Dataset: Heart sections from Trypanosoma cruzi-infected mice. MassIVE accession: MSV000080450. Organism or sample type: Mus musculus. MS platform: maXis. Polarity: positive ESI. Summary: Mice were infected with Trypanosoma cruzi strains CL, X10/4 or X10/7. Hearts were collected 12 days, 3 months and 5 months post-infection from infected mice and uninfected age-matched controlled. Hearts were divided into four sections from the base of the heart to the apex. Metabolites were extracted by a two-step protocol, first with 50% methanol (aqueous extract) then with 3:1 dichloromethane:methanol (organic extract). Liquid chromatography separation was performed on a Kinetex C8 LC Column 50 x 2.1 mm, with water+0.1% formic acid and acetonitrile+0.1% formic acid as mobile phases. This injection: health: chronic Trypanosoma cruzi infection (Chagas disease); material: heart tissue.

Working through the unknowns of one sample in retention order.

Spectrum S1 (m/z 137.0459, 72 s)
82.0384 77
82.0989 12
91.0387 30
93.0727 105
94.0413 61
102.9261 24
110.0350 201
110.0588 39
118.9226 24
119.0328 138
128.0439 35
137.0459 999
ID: Likely formula C5H4N4O ([M+H]+, ion C5H5N4O+).

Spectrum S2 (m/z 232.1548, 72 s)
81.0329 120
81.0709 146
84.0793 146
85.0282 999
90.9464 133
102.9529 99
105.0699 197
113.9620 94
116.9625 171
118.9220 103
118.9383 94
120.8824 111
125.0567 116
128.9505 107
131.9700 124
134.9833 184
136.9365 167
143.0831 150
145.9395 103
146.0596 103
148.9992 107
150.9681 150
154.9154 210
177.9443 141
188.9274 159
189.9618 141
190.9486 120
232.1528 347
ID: Tentative composition C11H22NO4+. Some main peaks are unassigned, so the spectrum may be mixed.

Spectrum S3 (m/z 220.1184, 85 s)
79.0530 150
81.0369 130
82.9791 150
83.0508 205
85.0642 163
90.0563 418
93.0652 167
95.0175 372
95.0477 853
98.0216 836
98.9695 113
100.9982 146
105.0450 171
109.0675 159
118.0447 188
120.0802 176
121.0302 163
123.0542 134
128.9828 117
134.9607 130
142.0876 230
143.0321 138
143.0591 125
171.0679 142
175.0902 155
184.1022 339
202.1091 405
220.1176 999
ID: Composition C9H18NO5+; not identified further. This scan alone may not settle the call.

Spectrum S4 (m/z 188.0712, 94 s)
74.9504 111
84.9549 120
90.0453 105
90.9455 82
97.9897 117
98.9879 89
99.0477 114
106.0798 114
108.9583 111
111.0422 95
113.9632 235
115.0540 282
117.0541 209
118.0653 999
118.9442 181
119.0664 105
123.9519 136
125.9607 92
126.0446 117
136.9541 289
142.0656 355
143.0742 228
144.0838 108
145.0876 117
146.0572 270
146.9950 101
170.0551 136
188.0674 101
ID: Composition C11H10NO2+; not identified further. Some main peaks are unassigned, so the spectrum may be mixed.

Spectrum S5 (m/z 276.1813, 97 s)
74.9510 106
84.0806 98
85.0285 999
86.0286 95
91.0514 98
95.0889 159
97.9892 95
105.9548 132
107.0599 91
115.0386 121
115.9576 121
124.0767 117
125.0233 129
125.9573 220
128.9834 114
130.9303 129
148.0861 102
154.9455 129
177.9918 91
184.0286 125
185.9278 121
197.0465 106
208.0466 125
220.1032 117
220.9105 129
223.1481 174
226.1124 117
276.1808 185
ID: Tentative composition C13H26NO5+. This scan alone may not settle the call. Some main peaks are unassigned, so the spectrum may be mixed.

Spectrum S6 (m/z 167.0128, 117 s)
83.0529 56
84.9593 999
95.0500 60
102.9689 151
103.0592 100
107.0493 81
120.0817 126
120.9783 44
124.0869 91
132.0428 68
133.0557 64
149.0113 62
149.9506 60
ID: Likely inorganic or metal-containing ion. Estimated probability 0.80.

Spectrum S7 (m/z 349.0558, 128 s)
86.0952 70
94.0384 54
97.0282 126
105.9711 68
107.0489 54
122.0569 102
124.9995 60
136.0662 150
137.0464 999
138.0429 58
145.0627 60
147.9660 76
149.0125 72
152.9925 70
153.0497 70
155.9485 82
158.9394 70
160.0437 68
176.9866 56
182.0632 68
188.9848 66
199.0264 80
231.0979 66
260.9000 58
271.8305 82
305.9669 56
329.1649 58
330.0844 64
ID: [M+H]+ of C10H13N4O8P; a weak lead is Inosine-5'-monophosphate, O=c1nc[nH]c2c1ncn2C1OC(COP(=O)(O)O)C(O)C1O or something close to it. Estimated probability 0.56.
Assigned peaks: 97.0282: C5H5O2+ | 124.9995: C2H6O4P+ | 153.0497: C3H9N2O5+ loss of C7H5N2O3P
Ranked candidates for C10H13N4O8P [M+H]+: Inosine-5'-monophosphate, O=c1nc[nH]c2c1ncn2C1OC(COP(=O)(O)O)C(O)C1O, p=35% | Inosine 2'-phosphate, O=c1nc[nH]c2c1ncn2C1OC(CO)C(O)C1OP(=O)(O)O, p=4% | inosine 3'-monophosphate, O=P(O)(O)OC1C(CO)OC(n2cnc3c(O)ncnc32)C1O, p=4% | O=C1N=CN=C2C1N=CN2C1OC(COP(=O)(O)O)C(O)C1O, p=4% | none of these, p=53%

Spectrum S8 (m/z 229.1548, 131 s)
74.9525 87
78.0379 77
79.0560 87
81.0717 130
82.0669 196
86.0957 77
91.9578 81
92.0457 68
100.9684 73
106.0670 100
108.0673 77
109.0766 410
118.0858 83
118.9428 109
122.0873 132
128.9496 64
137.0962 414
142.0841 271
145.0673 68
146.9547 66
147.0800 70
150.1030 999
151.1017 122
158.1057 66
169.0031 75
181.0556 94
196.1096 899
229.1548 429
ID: Likely formula C11H20N2O3 ([M+H]+, ion C11H21N2O3+). Class: Carboxylic acids and derivatives. This scan alone may not settle the call. Estimated probability 0.72.
Assigned peaks: 86.0957: C5H12N+ loss of C6H9NO3 | 109.0766: C6H9N2+ loss of C5H12O3 | 118.0858: C5H12NO2+ loss of C6H9NO | 137.0962: C9H13O+ loss of C2H8N2O2 | 147.0800: C10H11O+ loss of CH10N2O2 | 150.1030: C10H14O+• | 196.1096: C11H16O3+• | 229.1548: C11H21N2O3+ precursor
Ranked candidates for C11H20N2O3 [M+H]+: Leucylproline, CC(C)CC(N)C(=O)N1CCCC1C(=O)O, p=12% | H-Ile-Pro-OH, CCC(C)C(N)C(=O)N1CCCC1C(=O)O, p=4% | none of these, p=84%

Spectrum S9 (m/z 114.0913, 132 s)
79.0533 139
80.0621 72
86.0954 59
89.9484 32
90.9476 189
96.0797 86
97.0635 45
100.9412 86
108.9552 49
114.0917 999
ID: Composition C6H12NO+; not identified further.

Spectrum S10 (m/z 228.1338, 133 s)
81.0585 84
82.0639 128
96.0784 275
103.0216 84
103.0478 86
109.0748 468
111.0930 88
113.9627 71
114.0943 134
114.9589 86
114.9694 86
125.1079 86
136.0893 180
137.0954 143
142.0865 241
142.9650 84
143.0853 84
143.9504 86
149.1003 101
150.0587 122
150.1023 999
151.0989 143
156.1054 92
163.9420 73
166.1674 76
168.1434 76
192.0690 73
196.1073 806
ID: Tentative composition C10H18N3O3+. This scan alone may not settle the call. Estimated probability 0.65.
Assigned peaks: 109.0748: C6H9N2+ loss of C4H9NO3 | 125.1079: C7H13N2+ loss of C3H5NO3 | 136.0893: C9H12O+• | 137.0954: C9H13O+ loss of CH5N3O2 | 142.0865: C7H12NO2+ loss of C3H6N2O | 150.1023: C8H12N3+ loss of C2H6O3 | 151.0989: C9H13NO+• | 196.1073: C9H14N3O2+ loss of CH4O

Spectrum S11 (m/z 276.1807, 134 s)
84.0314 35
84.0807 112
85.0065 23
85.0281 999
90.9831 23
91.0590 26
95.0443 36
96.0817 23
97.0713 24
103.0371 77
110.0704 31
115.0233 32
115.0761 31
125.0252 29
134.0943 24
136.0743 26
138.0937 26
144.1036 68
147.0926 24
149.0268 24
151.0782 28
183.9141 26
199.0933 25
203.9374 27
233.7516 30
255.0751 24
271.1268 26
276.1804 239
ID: Likely formula C13H25NO5 ([M+H]+, ion C13H26NO5+). Estimated probability 0.88.
Assigned peaks: 84.0807: C5H10N+ loss of C8H16O5 | 85.0281: C4H5O2+ loss of C9H21NO3 | 276.1804: C13H26NO5+ precursor

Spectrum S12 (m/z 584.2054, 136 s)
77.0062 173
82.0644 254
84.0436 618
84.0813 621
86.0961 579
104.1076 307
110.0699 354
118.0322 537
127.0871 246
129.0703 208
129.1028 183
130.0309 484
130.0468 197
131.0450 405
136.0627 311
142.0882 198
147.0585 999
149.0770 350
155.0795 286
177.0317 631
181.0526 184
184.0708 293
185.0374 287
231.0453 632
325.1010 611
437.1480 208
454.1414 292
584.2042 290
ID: Likely formula C21H37N5O10S2 ([M+H]+, ion C21H38N5O10S2+). This scan alone may not settle the call. Estimated probability 0.77.
Assigned peaks: 77.0062: C2H5OS+ | 82.0644: C5H8N+ | 84.0436: C4H6NO+ | 84.0813: C5H10N+ | 86.0961: C5H12N+ | 104.1076: C5H14NO+ | 118.0322: C4H8NOS+ | 127.0871: C6H11N2O+ | 129.0703: C10H9+ | 129.1028: C6H13N2O+ | 131.0450: C4H7N2O3+ | 136.0627: C5H6N5+ | 147.0585: C5H11N2OS+ | 155.0795: C5H9N5O+• | 181.0526: C6H13O4S+ | 184.0708: C7H10N3O3+ | 584.2042: C21H38N5O10S2+ precursor
Ranked candidates for C21H37N5O10S2 [M+H]+: CC(C)(CO)C(O)C(=O)NCCC(=O)NCCSSCC(NC(=O)CCC(N)C(=O)O)C(=O)NCC(=O)O (in silico), p=14% | none of these, p=86%

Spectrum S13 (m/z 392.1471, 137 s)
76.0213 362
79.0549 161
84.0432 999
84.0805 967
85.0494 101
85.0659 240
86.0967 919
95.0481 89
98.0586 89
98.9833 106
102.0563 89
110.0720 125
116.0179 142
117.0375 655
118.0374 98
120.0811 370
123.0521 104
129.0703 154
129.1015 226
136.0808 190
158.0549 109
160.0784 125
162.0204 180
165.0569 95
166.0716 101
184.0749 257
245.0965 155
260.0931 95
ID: [M+H]+ of C19H25N3O2S2; probably Dimetotiazine, CC(CN1c2ccccc2Sc2ccc(S(=O)(=O)N(C)C)cc21)N(C)C or a near isomer. This scan alone may not settle the call. Estimated probability 0.77.
Assigned peaks: 76.0213: C2H6NS+ | 79.0549: C6H7+ | 84.0432: C4H6NO+ | 84.0805: C5H10N+ | 85.0659: C5H9O+ | 86.0967: C5H12N+ | 110.0720: C5H8N3+ | 117.0375: C5H9OS+ | 120.0811: C8H10N+ | 129.0703: C10H9+ | 129.1015: C6H13N2O+ | 160.0784: C7H14NOS+ | 166.0716: C6H16NS2+ | 184.0749: C12H10NO+ | 245.0965: C13H15N3S+•
Ranked candidates for C19H25N3O2S2 [M+H]+: Dimetotiazine, CC(CN1c2ccccc2Sc2ccc(S(=O)(=O)N(C)C)cc21)N(C)C, p=40% | none of these, p=60%

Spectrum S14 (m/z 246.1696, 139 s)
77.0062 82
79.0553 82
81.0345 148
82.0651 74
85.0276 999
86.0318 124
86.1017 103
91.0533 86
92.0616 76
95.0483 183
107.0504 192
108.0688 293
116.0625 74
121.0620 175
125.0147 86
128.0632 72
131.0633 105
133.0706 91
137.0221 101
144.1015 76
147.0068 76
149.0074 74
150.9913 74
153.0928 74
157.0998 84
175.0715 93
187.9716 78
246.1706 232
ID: Tentative composition C12H24NO4+. Estimated probability 0.81.
Assigned peaks: 79.0553: C6H7+ loss of C6H17NO4 | 81.0345: C5H5O+ loss of C7H19NO3 | 82.0651: C5H8N+ loss of C7H16O4 | 85.0276: C4H5O2+ loss of C8H19NO2 | 91.0533: C7H7+ loss of C5H17NO4 | 95.0483: C6H7O+ loss of C6H17NO3 | 144.1015: C7H14NO2+ loss of C5H10O2 | 246.1706: C12H24NO4+ precursor

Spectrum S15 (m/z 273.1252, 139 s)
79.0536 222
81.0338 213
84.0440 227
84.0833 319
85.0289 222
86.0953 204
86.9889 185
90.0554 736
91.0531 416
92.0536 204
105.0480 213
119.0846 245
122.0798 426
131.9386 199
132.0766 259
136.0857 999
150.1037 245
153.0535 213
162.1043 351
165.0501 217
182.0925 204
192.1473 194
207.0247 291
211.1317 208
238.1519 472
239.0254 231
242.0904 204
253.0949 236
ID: Low-mass fragments fit 90.0554 C3H8NO2+, 86.0953 C5H12N+, 85.0289 C4H5O2+, 84.0440 C4H6NO+.

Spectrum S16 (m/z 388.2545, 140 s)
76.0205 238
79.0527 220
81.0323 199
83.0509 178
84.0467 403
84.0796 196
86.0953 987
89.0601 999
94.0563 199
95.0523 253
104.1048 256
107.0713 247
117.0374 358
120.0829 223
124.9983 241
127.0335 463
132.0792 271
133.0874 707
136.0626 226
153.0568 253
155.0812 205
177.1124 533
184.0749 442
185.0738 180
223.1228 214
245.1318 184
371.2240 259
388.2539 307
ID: Low-mass fragments fit 89.0601 C4H9O2+, 86.0953 C5H12N+, 84.0796 C5H10N+.

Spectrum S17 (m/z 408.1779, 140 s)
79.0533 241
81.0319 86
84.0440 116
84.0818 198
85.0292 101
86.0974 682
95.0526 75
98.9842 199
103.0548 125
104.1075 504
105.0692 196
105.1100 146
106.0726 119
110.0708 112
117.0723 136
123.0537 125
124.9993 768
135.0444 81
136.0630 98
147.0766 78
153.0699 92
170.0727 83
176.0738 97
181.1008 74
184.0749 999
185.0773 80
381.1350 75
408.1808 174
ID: Tentative composition C17H31NO8P+. Estimated probability 0.70.
Assigned peaks: 79.0533: C6H7+ | 84.0440: C4H6NO+ | 84.0818: C5H10N+ | 85.0292: C4H5O2+ | 86.0974: C5H12N+ | 98.9842: H4O4P+ | 103.0548: C8H7+ | 104.1075: C5H14NO+ | 105.0692: C8H9+ | 124.9993: C2H6O4P+ | 135.0444: C8H7O2+ | 153.0699: C12H9+ | 181.1008: C14H13+ | 184.0749: C12H10NO+ | 408.1808: C17H31NO8P+ precursor

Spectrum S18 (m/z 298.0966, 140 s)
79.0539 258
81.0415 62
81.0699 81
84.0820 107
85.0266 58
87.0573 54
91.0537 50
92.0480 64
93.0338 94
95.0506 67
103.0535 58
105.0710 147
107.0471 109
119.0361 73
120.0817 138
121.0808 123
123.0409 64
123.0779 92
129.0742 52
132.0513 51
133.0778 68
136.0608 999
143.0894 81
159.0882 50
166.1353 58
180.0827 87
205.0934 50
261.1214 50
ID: Likely 5'-methylthioadenosine, CSCC1OC(n2cnc3c(N)ncnc32)C(O)C1O (C11H15N5O3S, [M+H]+). This scan alone may not settle the call. Estimated probability 0.81.
Assigned peaks: 79.0539: C6H7+ | 81.0699: C6H9+ | 84.0820: C5H10N+ | 91.0537: C7H7+ | 93.0338: C6H5O+ | 103.0535: C8H7+ loss of C3H9N5O3S | 105.0710: C8H9+ loss of C3H7N5O3S | 107.0471: C5H5N3+• | 119.0361: C5H3N4+ loss of C6H13NO3S | 120.0817: C8H10N+ loss of C3H6N4O3S | 129.0742: C7H13S+ loss of C4H3N5O3 | 136.0608: C5H6N5+ protonated adenine | 143.0894: C8H15S+ loss of C3HN5O3 | 159.0882: C5H11N4O2+ loss of C6H5NOS
Ranked candidates for C11H15N5O3S [M+H]+: 5'-methylthioadenosine, CSCC1OC(n2cnc3c(N)ncnc32)C(O)C1O, p=81% | none of these, p=19%

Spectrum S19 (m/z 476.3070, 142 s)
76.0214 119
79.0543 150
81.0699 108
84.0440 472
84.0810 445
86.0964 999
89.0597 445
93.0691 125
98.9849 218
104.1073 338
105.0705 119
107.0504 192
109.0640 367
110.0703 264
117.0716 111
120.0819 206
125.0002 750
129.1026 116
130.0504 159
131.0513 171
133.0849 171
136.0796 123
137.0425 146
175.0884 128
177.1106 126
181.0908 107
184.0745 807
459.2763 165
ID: Low-mass fragments fit 130.0504 C5H8NO3+, 120.0819 C8H10N+, 105.0705 C8H9+, 104.1073 C5H14NO+, 89.0597 C4H9O2+, 86.0964 C5H12N+, 84.0810 C5H10N+, 84.0440 C4H6NO+, 81.0699 C6H9+, 79.0543 C6H7+.
